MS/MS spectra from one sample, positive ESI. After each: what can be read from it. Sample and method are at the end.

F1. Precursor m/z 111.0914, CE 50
• 40.4335 = 1
• 51.9798 = 1
• 56.2063 = 1
• 63.6679 = 1
• 66.6170 = 1
• 67.4973 = 1
• 70.0651 = 18 "C4H8N+ (C2H3N lost)"
• 71.1889 = 1
• 111.0915 = 100 "C6H11N2+ (precursor)"
Annotation: Ion formula C6H11N2+; adduct and structure open. This scan alone may not settle the call. Confidence 0.97. tR 9.7 min.

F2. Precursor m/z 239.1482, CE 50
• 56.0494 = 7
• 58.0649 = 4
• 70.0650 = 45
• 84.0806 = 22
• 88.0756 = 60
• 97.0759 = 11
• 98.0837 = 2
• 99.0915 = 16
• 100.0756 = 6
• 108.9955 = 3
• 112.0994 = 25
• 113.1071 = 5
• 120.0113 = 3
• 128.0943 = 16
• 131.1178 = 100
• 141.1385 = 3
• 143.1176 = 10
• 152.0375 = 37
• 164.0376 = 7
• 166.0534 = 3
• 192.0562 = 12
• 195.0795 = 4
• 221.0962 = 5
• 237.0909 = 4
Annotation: Fragments with one fitting formula: 143.1176 C7H15N2O+, 131.1178 C6H15N2O+, 100.0756 C5H10NO+, 99.0915 C5H11N2+, 97.0759 C5H9N2+, 88.0756 C4H10NO+, 84.0806 C5H10N+, 70.0650 C4H8N+, 56.0494 C3H6N+. Commonly read as 84.0806 (lysine or pipecolate immonium), 70.0650 (proline immonium), though other structures fit. The spectrum may be mixed. tR 9.7 min.

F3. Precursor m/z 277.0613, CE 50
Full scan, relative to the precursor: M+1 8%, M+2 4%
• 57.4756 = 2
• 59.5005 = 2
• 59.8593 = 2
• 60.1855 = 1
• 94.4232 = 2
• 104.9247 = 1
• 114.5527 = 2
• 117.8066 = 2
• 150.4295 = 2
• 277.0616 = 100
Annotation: Ion formula C8H18KN2O4S+; adduct and structure open. This ion alone may not settle the call. tR 9.7 min.

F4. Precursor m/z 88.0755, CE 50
• 43.0178 = 18 "C2H3O+ (C2H7N lost)"
• 53.2253 = 10
• 70.0651 = 71 "C4H8N+ (H2O lost)"
• 79.4030 = 14
• 88.0757 = 100 "C4H10NO+ (precursor)"
Annotation: Ion formula C4H10NO+; adduct and structure open. May be an in-source fragment. Confidence 1.00. tR 9.7 min.

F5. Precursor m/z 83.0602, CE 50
• 42.0338 = 100 "C2H4N+ (C2H3N lost)"
• 53.4142 = 3
• 56.4457 = 3
• 57.8050 = 3
• 83.0605 = 14 "C4H7N2+ (precursor)"
Annotation: Ion formula C4H7N2+; adduct and structure open. This scan alone may not settle the call. Confidence 0.98. tR 9.7 min.

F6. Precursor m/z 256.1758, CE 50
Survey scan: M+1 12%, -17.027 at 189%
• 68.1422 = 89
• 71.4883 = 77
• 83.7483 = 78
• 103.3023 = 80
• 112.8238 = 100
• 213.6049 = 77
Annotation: Ion formula probably C10H26NO6+. This ion alone may not settle the call. Much of the strong signal is not assigned to this ion. tR 9.9 min.

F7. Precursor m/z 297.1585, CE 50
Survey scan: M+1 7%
• 59.0603 = 100 "C2H7N2+"
• 131.1183 = 4
• 171.0979 = 2
• 239.1059 = 18 "C16H15O2+ (C2H6N2 lost)"
Annotation: Ion formula probably C18H21N2O2+. This scan alone may not settle the call. Confidence 0.72. tR 9.7 min.

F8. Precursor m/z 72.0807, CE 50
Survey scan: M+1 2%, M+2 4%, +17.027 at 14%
• 44.0495 = 9 "C2H6N+ (C2H4 lost)"
• 49.8324 = 4
• 53.6988 = 5
• 55.0542 = 30 "C4H7+ (NH3 lost)"
• 72.0807 = 100 "C4H10N+ (precursor)"
Annotation: C4H10N+; most likely C4H9N as [M+H]+. No structure assigned. Confidence 0.88. tR 9.9 min.
Candidates, with the chance of each: Pyrrolidine, C1CCNC1 as [M+H]+, p=0.22; 1-aminobutan-2-ol, CCC(O)CN as [M+H-H2O]+, p=0.03; not listed, p=0.75

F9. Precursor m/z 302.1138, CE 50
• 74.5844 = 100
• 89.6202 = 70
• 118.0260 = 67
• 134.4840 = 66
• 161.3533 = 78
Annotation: Ion formula C10H21N3NaO4S+; adduct and structure open. This ion alone may not settle the call. Much of the strong signal is not assigned to this ion. tR 9.7 min.

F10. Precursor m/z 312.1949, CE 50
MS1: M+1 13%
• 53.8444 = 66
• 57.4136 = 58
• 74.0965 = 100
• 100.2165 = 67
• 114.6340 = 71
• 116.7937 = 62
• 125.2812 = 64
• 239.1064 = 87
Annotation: Ion formula C20H26NO2+; adduct and structure open. This scan alone may not settle the call. Much of the strong signal is not assigned to this ion. tR 9.8 min.

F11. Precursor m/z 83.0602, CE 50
• 42.0338 = 100 "C2H4N+ (C2H3N lost)"
• 51.3955 = 3
• 65.2625 = 3
• 83.0604 = 32 "C4H7N2+ (precursor)"
Annotation: Ion formula C4H7N2+; adduct and structure open. This scan alone may not settle the call. Confidence 0.97. tR 9.9 min.

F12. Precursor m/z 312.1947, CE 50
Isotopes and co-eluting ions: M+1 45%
• 74.0963 = 100 "C4H12N+"
• 98.0420 = 8
• 202.7930 = 7
• 239.1050 = 62
• 262.0044 = 8
Annotation: Ion formula probably C20H26NO2+. This scan alone may not settle the call. Confidence 0.88. tR 9.7 min.
Candidates for C20H25NO2 [M+H]+, with the chance of each: 4-(diethylamino)-2,2-diphenylbutanoic acid, CCN(CC)CCC(C(=O)O)(c1ccccc1)c1ccccc1, p=0.12; not listed, p=0.88

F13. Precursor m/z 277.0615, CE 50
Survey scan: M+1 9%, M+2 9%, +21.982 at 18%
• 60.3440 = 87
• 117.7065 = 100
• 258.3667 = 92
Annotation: Ion formula C8H18KN2O4S+; adduct and structure open. This ion alone may not settle the call. Much of the strong signal is not assigned to this ion. tR 9.9 min.

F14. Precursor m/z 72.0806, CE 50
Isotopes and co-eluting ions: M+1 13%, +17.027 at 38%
• 44.0495 = 10 "C2H6N+ (C2H4 lost)"
• 55.0541 = 28 "C4H7+ (NH3 lost)"
• 63.5132 = 6
• 72.0807 = 100 "C4H10N+ (precursor)"
Annotation: C4H10N+; most likely C4H9N as [M+H]+. No structure assigned. Confidence 0.88. tR 9.6 min.
Candidates, with the chance of each: Pyrrolidine, C1CCNC1 as [M+H]+, p=0.22; 1-aminobutan-2-ol, CCC(O)CN as [M+H-H2O]+, p=0.03; not listed, p=0.75

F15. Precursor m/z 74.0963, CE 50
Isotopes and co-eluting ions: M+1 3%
• 46.0651 = 12 "C2H8N+ (C2H4 lost)"
• 56.0495 = 1
• 74.0964 = 100 "C4H12N+ (precursor)"
Annotation: Ion formula C4H12N+; adduct and structure open. Class: Organonitrogen compounds. May be an in-source fragment. Confidence 1.00. tR 9.7 min.

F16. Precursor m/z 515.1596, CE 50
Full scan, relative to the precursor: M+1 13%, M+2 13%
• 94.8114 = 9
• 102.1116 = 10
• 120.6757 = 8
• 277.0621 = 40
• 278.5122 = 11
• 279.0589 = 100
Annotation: Ion formula C16H36KN4O8S2+; adduct and structure open. This ion alone may not settle the call. Confidence 0.95. tR 9.6 min.

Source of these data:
Organism or sample type: Homo sapiens (uninfected)
Acquired on: Thermo Orbitrap Exploris 240
Time: 12 h
Material: red blood cells
Health: uninfected
Treatment: vehicle (DMSO)
This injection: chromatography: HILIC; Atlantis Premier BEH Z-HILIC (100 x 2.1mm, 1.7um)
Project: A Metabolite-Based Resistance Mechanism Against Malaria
